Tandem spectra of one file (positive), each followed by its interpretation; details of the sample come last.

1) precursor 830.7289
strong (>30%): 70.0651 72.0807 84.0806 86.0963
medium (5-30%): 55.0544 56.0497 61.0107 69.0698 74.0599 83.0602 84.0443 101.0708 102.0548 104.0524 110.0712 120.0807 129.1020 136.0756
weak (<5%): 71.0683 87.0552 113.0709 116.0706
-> Low-mass fragments fit 136.0756 C8H10NO+, 129.1020 C6H13N2O+, 120.0807 C8H10N+, 110.0712 C5H8N3+, 102.0548 C4H8NO2+, 101.0708 C4H9N2O+, 86.0963 C5H12N+, 84.0806 C5H10N+, 84.0443 C4H6NO+, 83.0602 C4H7N2+, 74.0599 C3H8NO+, 72.0807 C4H10N+, 70.0651 C4H8N+, 69.0698 C5H9+, 56.0497 C3H6N+, 55.0544 C4H7+. Commonly read as 120.0807 (phenylalanine immonium), 110.0712 (histidine immonium), 86.0963 (leucine or isoleucine immonium), though other structures fit. Observed at 5.2 min.

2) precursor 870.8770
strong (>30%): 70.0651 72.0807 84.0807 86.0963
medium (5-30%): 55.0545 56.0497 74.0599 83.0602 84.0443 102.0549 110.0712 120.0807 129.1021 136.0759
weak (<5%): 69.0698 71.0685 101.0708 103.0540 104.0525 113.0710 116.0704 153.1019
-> Low-mass fragments fit 136.0759 C8H10NO+, 129.1021 C6H13N2O+, 120.0807 C8H10N+, 110.0712 C5H8N3+, 102.0549 C4H8NO2+, 86.0963 C5H12N+, 84.0807 C5H10N+, 84.0443 C4H6NO+, 83.0602 C4H7N2+, 74.0599 C3H8NO+, 72.0807 C4H10N+, 70.0651 C4H8N+, 56.0497 C3H6N+, 55.0545 C4H7+. Commonly read as 120.0807 (phenylalanine immonium), 110.0712 (histidine immonium), 86.0963 (leucine or isoleucine immonium), though other structures fit. Observed at 5.2 min.

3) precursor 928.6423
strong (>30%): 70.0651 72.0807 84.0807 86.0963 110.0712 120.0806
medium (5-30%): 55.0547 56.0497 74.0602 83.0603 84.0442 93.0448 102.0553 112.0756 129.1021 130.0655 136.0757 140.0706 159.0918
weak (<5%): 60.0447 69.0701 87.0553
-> Low-mass fragments fit 159.0918 C10H11N2+, 140.0706 C7H10NO2+, 136.0757 C8H10NO+, 130.0655 C9H8N+, 129.1021 C6H13N2O+, 120.0806 C8H10N+, 112.0756 C6H10NO+, 110.0712 C5H8N3+, 102.0553 C4H8NO2+, 93.0448 C5H5N2+, 86.0963 C5H12N+, 84.0807 C5H10N+, 84.0442 C4H6NO+, 83.0603 C4H7N2+, 74.0602 C3H8NO+, 72.0807 C4H10N+, 70.0651 C4H8N+, 56.0497 C3H6N+, 55.0547 C4H7+. Commonly read as 120.0806 (phenylalanine immonium), 110.0712 (histidine immonium), 86.0963 (leucine or isoleucine immonium), though other structures fit. Observed at 5.2 min.

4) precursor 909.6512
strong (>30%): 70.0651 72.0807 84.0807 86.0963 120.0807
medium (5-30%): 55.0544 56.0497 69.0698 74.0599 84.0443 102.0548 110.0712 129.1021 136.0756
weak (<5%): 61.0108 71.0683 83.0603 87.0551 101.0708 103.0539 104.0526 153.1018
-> Low-mass fragments fit 136.0756 C8H10NO+, 129.1021 C6H13N2O+, 120.0807 C8H10N+, 110.0712 C5H8N3+, 102.0548 C4H8NO2+, 86.0963 C5H12N+, 84.0807 C5H10N+, 84.0443 C4H6NO+, 74.0599 C3H8NO+, 72.0807 C4H10N+, 70.0651 C4H8N+, 69.0698 C5H9+, 56.0497 C3H6N+, 55.0544 C4H7+. Commonly read as 120.0807 (phenylalanine immonium), 110.0712 (histidine immonium), 86.0963 (leucine or isoleucine immonium), though other structures fit. Observed at 5.2 min.

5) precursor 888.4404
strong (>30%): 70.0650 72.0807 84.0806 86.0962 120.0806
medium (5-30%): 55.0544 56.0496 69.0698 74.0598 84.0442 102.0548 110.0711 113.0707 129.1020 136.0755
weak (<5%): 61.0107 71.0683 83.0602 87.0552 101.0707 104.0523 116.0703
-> Low-mass fragments fit 136.0755 C8H10NO+, 129.1020 C6H13N2O+, 120.0806 C8H10N+, 113.0707 C5H9N2O+, 110.0711 C5H8N3+, 102.0548 C4H8NO2+, 86.0962 C5H12N+, 84.0806 C5H10N+, 84.0442 C4H6NO+, 74.0598 C3H8NO+, 72.0807 C4H10N+, 70.0650 C4H8N+, 69.0698 C5H9+, 56.0496 C3H6N+, 55.0544 C4H7+. Commonly read as 120.0806 (phenylalanine immonium), 110.0711 (histidine immonium), 86.0962 (leucine or isoleucine immonium), though other structures fit. Observed at 5.2 min.

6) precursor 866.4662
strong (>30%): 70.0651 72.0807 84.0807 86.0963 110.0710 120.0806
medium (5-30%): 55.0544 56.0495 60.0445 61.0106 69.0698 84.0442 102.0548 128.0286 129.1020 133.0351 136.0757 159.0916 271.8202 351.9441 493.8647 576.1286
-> Low-mass fragments fit 159.0916 C10H11N2+, 136.0757 C8H10NO+, 129.1020 C6H13N2O+, 120.0806 C8H10N+, 110.0710 C5H8N3+, 102.0548 C4H8NO2+, 86.0963 C5H12N+, 84.0807 C5H10N+, 84.0442 C4H6NO+, 72.0807 C4H10N+, 70.0651 C4H8N+, 69.0698 C5H9+, 60.0445 C2H6NO+, 56.0495 C3H6N+, 55.0544 C4H7+. Commonly read as 136.0757 (tyrosine immonium), 120.0806 (phenylalanine immonium), 110.0710 (histidine immonium), though other structures fit. Observed at 5.2 min.

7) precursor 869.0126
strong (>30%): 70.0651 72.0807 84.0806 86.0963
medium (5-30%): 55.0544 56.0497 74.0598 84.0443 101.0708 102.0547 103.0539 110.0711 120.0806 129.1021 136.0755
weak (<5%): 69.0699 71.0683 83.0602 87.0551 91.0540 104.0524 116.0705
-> Low-mass fragments fit 136.0755 C8H10NO+, 129.1021 C6H13N2O+, 120.0806 C8H10N+, 110.0711 C5H8N3+, 103.0539 C8H7+, 102.0547 C4H8NO2+, 101.0708 C4H9N2O+, 86.0963 C5H12N+, 84.0806 C5H10N+, 84.0443 C4H6NO+, 74.0598 C3H8NO+, 72.0807 C4H10N+, 70.0651 C4H8N+, 56.0497 C3H6N+, 55.0544 C4H7+. Commonly read as 120.0806 (phenylalanine immonium), 110.0711 (histidine immonium), 86.0963 (leucine or isoleucine immonium), though other structures fit. Observed at 5.2 min.

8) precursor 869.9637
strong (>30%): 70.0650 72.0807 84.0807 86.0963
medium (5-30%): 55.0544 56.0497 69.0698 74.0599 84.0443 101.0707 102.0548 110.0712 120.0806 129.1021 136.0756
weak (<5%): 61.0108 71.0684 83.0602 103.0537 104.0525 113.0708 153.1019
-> Low-mass fragments fit 136.0756 C8H10NO+, 129.1021 C6H13N2O+, 120.0806 C8H10N+, 110.0712 C5H8N3+, 102.0548 C4H8NO2+, 101.0707 C4H9N2O+, 86.0963 C5H12N+, 84.0807 C5H10N+, 84.0443 C4H6NO+, 74.0599 C3H8NO+, 72.0807 C4H10N+, 70.0650 C4H8N+, 69.0698 C5H9+, 56.0497 C3H6N+, 55.0544 C4H7+. Commonly read as 120.0806 (phenylalanine immonium), 110.0712 (histidine immonium), 86.0963 (leucine or isoleucine immonium), though other structures fit. Observed at 5.2 min.

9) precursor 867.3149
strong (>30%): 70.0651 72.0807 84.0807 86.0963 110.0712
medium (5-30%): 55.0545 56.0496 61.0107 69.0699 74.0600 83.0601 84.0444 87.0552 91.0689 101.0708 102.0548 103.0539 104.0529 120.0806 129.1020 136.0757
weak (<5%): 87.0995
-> Low-mass fragments fit 136.0757 C8H10NO+, 129.1020 C6H13N2O+, 120.0806 C8H10N+, 110.0712 C5H8N3+, 103.0539 C8H7+, 102.0548 C4H8NO2+, 101.0708 C4H9N2O+, 87.0552 C3H7N2O+, 86.0963 C5H12N+, 84.0807 C5H10N+, 84.0444 C4H6NO+, 83.0601 C4H7N2+, 74.0600 C3H8NO+, 72.0807 C4H10N+, 70.0651 C4H8N+, 69.0699 C5H9+, 56.0496 C3H6N+, 55.0545 C4H7+. Commonly read as 120.0806 (phenylalanine immonium), 110.0712 (histidine immonium), 86.0963 (leucine or isoleucine immonium), though other structures fit. Observed at 5.2 min.

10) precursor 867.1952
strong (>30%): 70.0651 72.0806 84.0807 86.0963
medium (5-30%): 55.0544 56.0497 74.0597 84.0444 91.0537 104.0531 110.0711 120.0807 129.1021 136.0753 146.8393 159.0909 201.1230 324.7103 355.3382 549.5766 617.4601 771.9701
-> Low-mass fragments fit 159.0909 C10H11N2+, 136.0753 C8H10NO+, 129.1021 C6H13N2O+, 120.0807 C8H10N+, 110.0711 C5H8N3+, 91.0537 C7H7+, 86.0963 C5H12N+, 84.0807 C5H10N+, 84.0444 C4H6NO+, 74.0597 C3H8NO+, 72.0806 C4H10N+, 70.0651 C4H8N+, 56.0497 C3H6N+, 55.0544 C4H7+. Commonly read as 120.0807 (phenylalanine immonium), 110.0711 (histidine immonium), 86.0963 (leucine or isoleucine immonium), though other structures fit. Observed at 5.1 min.

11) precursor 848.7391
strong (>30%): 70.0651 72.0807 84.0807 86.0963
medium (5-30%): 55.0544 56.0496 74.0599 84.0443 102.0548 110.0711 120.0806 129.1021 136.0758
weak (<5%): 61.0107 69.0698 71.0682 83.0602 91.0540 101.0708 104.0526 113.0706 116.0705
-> Low-mass fragments fit 136.0758 C8H10NO+, 129.1021 C6H13N2O+, 120.0806 C8H10N+, 110.0711 C5H8N3+, 102.0548 C4H8NO2+, 86.0963 C5H12N+, 84.0807 C5H10N+, 84.0443 C4H6NO+, 74.0599 C3H8NO+, 72.0807 C4H10N+, 70.0651 C4H8N+, 56.0496 C3H6N+, 55.0544 C4H7+. Commonly read as 120.0806 (phenylalanine immonium), 110.0711 (histidine immonium), 86.0963 (leucine or isoleucine immonium), though other structures fit. Observed at 5.2 min.

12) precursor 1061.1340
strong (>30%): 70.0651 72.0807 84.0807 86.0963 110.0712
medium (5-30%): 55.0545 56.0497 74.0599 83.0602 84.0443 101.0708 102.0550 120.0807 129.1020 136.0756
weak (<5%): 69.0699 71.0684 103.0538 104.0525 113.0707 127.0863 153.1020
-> Low-mass fragments fit 136.0756 C8H10NO+, 129.1020 C6H13N2O+, 120.0807 C8H10N+, 110.0712 C5H8N3+, 102.0550 C4H8NO2+, 101.0708 C4H9N2O+, 86.0963 C5H12N+, 84.0807 C5H10N+, 84.0443 C4H6NO+, 83.0602 C4H7N2+, 74.0599 C3H8NO+, 72.0807 C4H10N+, 70.0651 C4H8N+, 56.0497 C3H6N+, 55.0545 C4H7+. Commonly read as 120.0807 (phenylalanine immonium), 110.0712 (histidine immonium), 86.0963 (leucine or isoleucine immonium), though other structures fit. Observed at 5.2 min.

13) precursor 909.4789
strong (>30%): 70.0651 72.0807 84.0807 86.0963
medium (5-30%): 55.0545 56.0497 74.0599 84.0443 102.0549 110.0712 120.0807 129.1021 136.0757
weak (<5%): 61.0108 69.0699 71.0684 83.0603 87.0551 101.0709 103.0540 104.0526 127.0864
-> Low-mass fragments fit 136.0757 C8H10NO+, 129.1021 C6H13N2O+, 120.0807 C8H10N+, 110.0712 C5H8N3+, 102.0549 C4H8NO2+, 86.0963 C5H12N+, 84.0807 C5H10N+, 84.0443 C4H6NO+, 74.0599 C3H8NO+, 72.0807 C4H10N+, 70.0651 C4H8N+, 56.0497 C3H6N+, 55.0545 C4H7+. Commonly read as 120.0807 (phenylalanine immonium), 110.0712 (histidine immonium), 86.0963 (leucine or isoleucine immonium), though other structures fit. Observed at 5.2 min.

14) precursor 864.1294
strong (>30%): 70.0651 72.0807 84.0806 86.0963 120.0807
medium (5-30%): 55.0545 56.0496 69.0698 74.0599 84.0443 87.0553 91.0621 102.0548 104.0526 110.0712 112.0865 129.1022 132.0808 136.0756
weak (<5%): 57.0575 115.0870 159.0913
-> Low-mass fragments fit 136.0756 C8H10NO+, 132.0808 C9H10N+, 129.1022 C6H13N2O+, 120.0807 C8H10N+, 112.0865 C5H10N3+, 110.0712 C5H8N3+, 102.0548 C4H8NO2+, 87.0553 C3H7N2O+, 86.0963 C5H12N+, 84.0806 C5H10N+, 84.0443 C4H6NO+, 74.0599 C3H8NO+, 72.0807 C4H10N+, 70.0651 C4H8N+, 69.0698 C5H9+, 56.0496 C3H6N+, 55.0545 C4H7+. Commonly read as 120.0807 (phenylalanine immonium), 110.0712 (histidine immonium), 86.0963 (leucine or isoleucine immonium), though other structures fit. Observed at 5.1 min.

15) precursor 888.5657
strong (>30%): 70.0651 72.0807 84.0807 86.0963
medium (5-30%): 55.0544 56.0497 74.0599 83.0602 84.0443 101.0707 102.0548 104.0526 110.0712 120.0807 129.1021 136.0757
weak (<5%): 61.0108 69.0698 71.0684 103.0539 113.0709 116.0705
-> Low-mass fragments fit 136.0757 C8H10NO+, 129.1021 C6H13N2O+, 120.0807 C8H10N+, 110.0712 C5H8N3+, 102.0548 C4H8NO2+, 101.0707 C4H9N2O+, 86.0963 C5H12N+, 84.0807 C5H10N+, 84.0443 C4H6NO+, 83.0602 C4H7N2+, 74.0599 C3H8NO+, 72.0807 C4H10N+, 70.0651 C4H8N+, 56.0497 C3H6N+, 55.0544 C4H7+. Commonly read as 120.0807 (phenylalanine immonium), 110.0712 (histidine immonium), 86.0963 (leucine or isoleucine immonium), though other structures fit. Observed at 5.2 min.

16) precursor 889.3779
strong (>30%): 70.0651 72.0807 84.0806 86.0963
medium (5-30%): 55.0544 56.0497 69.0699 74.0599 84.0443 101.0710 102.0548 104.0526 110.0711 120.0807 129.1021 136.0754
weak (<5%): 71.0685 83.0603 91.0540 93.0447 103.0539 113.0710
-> Low-mass fragments fit 136.0754 C8H10NO+, 129.1021 C6H13N2O+, 120.0807 C8H10N+, 110.0711 C5H8N3+, 102.0548 C4H8NO2+, 101.0710 C4H9N2O+, 86.0963 C5H12N+, 84.0806 C5H10N+, 84.0443 C4H6NO+, 74.0599 C3H8NO+, 72.0807 C4H10N+, 70.0651 C4H8N+, 69.0699 C5H9+, 56.0497 C3H6N+, 55.0544 C4H7+. Commonly read as 120.0807 (phenylalanine immonium), 110.0711 (histidine immonium), 86.0963 (leucine or isoleucine immonium), though other structures fit. Observed at 5.2 min.

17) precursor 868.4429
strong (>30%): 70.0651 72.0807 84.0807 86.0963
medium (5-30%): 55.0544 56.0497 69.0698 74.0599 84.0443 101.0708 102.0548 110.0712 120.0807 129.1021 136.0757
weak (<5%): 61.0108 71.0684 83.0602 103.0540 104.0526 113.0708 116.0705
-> Low-mass fragments fit 136.0757 C8H10NO+, 129.1021 C6H13N2O+, 120.0807 C8H10N+, 110.0712 C5H8N3+, 102.0548 C4H8NO2+, 101.0708 C4H9N2O+, 86.0963 C5H12N+, 84.0807 C5H10N+, 84.0443 C4H6NO+, 74.0599 C3H8NO+, 72.0807 C4H10N+, 70.0651 C4H8N+, 69.0698 C5H9+, 56.0497 C3H6N+, 55.0544 C4H7+. Commonly read as 120.0807 (phenylalanine immonium), 110.0712 (histidine immonium), 86.0963 (leucine or isoleucine immonium), though other structures fit. Observed at 5.1 min.

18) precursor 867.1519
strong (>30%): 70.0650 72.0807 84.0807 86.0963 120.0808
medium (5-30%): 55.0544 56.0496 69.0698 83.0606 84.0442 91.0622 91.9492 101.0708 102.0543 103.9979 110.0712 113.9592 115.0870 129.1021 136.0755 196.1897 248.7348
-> Low-mass fragments fit 136.0755 C8H10NO+, 129.1021 C6H13N2O+, 120.0808 C8H10N+, 110.0712 C5H8N3+, 102.0543 C4H8NO2+, 101.0708 C4H9N2O+, 86.0963 C5H12N+, 84.0807 C5H10N+, 84.0442 C4H6NO+, 83.0606 C4H7N2+, 72.0807 C4H10N+, 70.0650 C4H8N+, 69.0698 C5H9+, 56.0496 C3H6N+, 55.0544 C4H7+. Commonly read as 120.0808 (phenylalanine immonium), 110.0712 (histidine immonium), 86.0963 (leucine or isoleucine immonium), though other structures fit. Observed at 5.2 min.

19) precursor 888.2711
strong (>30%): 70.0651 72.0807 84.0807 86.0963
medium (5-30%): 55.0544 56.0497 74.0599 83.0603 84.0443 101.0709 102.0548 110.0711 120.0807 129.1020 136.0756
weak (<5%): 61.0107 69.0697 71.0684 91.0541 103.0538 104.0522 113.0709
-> Low-mass fragments fit 136.0756 C8H10NO+, 129.1020 C6H13N2O+, 120.0807 C8H10N+, 110.0711 C5H8N3+, 102.0548 C4H8NO2+, 101.0709 C4H9N2O+, 86.0963 C5H12N+, 84.0807 C5H10N+, 84.0443 C4H6NO+, 83.0603 C4H7N2+, 74.0599 C3H8NO+, 72.0807 C4H10N+, 70.0651 C4H8N+, 56.0497 C3H6N+, 55.0544 C4H7+. Commonly read as 120.0807 (phenylalanine immonium), 110.0711 (histidine immonium), 86.0963 (leucine or isoleucine immonium), though other structures fit. Observed at 5.2 min.

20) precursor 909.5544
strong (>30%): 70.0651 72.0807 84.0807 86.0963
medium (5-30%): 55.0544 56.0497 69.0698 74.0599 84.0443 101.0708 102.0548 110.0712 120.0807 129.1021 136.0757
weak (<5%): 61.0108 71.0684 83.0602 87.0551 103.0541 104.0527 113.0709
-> Low-mass fragments fit 136.0757 C8H10NO+, 129.1021 C6H13N2O+, 120.0807 C8H10N+, 110.0712 C5H8N3+, 102.0548 C4H8NO2+, 101.0708 C4H9N2O+, 86.0963 C5H12N+, 84.0807 C5H10N+, 84.0443 C4H6NO+, 74.0599 C3H8NO+, 72.0807 C4H10N+, 70.0651 C4H8N+, 69.0698 C5H9+, 56.0497 C3H6N+, 55.0544 C4H7+. Commonly read as 120.0807 (phenylalanine immonium), 110.0712 (histidine immonium), 86.0963 (leucine or isoleucine immonium), though other structures fit. Observed at 5.2 min.

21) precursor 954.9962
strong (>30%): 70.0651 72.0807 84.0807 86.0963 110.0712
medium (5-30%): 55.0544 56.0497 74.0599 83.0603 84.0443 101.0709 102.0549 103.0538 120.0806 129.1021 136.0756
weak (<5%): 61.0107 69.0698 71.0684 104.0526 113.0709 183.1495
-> Low-mass fragments fit 136.0756 C8H10NO+, 129.1021 C6H13N2O+, 120.0806 C8H10N+, 110.0712 C5H8N3+, 103.0538 C8H7+, 102.0549 C4H8NO2+, 101.0709 C4H9N2O+, 86.0963 C5H12N+, 84.0807 C5H10N+, 84.0443 C4H6NO+, 83.0603 C4H7N2+, 74.0599 C3H8NO+, 72.0807 C4H10N+, 70.0651 C4H8N+, 56.0497 C3H6N+, 55.0544 C4H7+. Commonly read as 120.0806 (phenylalanine immonium), 110.0712 (histidine immonium), 86.0963 (leucine or isoleucine immonium), though other structures fit. Observed at 5.2 min.

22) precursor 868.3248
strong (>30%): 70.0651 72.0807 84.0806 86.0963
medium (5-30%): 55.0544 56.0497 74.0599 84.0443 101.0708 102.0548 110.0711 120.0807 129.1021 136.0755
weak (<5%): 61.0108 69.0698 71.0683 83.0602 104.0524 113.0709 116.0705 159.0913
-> Low-mass fragments fit 136.0755 C8H10NO+, 129.1021 C6H13N2O+, 120.0807 C8H10N+, 110.0711 C5H8N3+, 102.0548 C4H8NO2+, 101.0708 C4H9N2O+, 86.0963 C5H12N+, 84.0806 C5H10N+, 84.0443 C4H6NO+, 74.0599 C3H8NO+, 72.0807 C4H10N+, 70.0651 C4H8N+, 56.0497 C3H6N+, 55.0544 C4H7+. Commonly read as 120.0807 (phenylalanine immonium), 110.0711 (histidine immonium), 86.0963 (leucine or isoleucine immonium), though other structures fit. Observed at 5.2 min.

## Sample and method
Species: Mus musculus
Instrument: Q Exactive
Extract: 70% methanol
Material: kidney
Genotype: wild type
Study: BAAT knockout mouse metabolome
Keywords: Mouse, bile acid, BAAT
